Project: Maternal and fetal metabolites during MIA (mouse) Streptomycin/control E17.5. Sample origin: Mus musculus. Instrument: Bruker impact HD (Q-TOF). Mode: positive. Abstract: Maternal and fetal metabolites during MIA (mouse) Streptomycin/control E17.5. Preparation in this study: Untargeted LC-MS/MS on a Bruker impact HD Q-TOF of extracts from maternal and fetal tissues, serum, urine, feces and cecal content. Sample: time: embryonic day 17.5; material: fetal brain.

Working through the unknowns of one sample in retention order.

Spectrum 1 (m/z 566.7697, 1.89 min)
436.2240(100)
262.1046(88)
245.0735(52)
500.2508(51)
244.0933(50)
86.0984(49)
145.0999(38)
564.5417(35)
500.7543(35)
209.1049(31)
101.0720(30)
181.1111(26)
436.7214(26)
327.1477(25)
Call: Small ions: 101.0720 C4H9N2O+, 86.0984 C5H12N+.

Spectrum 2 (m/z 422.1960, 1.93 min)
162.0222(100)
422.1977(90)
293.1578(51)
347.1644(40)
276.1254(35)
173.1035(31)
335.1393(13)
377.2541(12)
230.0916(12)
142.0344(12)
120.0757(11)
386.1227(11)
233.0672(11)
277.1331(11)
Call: Mass differences fit C2H5NO2 to 347.1644, C5H7NO3 to 293.1578.

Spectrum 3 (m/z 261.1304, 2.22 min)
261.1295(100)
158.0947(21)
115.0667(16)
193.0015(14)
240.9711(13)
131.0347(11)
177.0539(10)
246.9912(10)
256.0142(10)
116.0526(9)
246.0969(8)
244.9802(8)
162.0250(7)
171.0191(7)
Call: Tentative composition C11H21N2O3S+. A better scan would help confirm this.

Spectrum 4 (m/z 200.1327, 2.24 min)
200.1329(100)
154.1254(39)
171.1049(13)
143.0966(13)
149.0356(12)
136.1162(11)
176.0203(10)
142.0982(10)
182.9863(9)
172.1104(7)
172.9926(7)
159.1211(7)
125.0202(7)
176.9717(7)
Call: Mass differences fit CH2O2 + H2O to 136.1162. Small ions: 154.1254 C9H16NO+.

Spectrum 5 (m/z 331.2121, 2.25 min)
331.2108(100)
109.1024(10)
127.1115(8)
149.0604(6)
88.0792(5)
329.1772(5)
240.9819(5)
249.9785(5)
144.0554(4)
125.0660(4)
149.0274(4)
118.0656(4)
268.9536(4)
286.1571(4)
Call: Mass differences fit C2H7N to 286.1571. Small ions: 109.1024 C8H13+.

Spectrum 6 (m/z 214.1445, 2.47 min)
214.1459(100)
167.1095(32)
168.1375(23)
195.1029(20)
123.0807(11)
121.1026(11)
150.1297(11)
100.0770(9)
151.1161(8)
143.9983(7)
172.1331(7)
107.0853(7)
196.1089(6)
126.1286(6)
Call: Tentative composition C11H20NO3+.

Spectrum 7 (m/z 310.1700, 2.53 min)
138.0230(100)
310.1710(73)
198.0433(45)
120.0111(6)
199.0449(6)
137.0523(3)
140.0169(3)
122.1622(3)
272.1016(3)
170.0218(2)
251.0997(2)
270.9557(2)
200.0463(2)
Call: Candidate ion formulas, none certain: C13H28NO5S+ (63% of fragment height).

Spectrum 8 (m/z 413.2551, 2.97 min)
221.1194(100) (C13H17O3+ (loss of C9H20O4))
395.2450(80) (C22H35O6+ (loss of H2O))
277.1842(52) (C17H25O3+ (loss of C5H12O4))
413.2578(39) (C22H37O7+ precursor)
219.0879(38) (C9H15O6+ (loss of C13H22O))
85.0285(28) (C4H5O2+)
175.1174(24)
396.2473(18)
222.1260(13)
203.1104(13)
313.1678(12) (C16H25O6+ (loss of C6H12O))
278.1836(11)
122.0707(9)
392.7693(8)
Call: Tentative composition C22H37O7+. Confidence 0.58.
Structure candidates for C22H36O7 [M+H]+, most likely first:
- CC(C)(C)c1cc(CCC(=O)OCC(CO)(CO)CO)c(O)c(C(C)(C)C)c1O (in silico) 5%
- CC(C)(C)c1cc(CCC(=O)OCC(CO)(CO)CO)cc(C(C)(C)CO)c1O (in silico) 3%
- CC(C)(C)c1cc(CC(O)C(=O)OCC(CO)(CO)CO)cc(C(C)(C)C)c1O (in silico) 3%
- other 89%
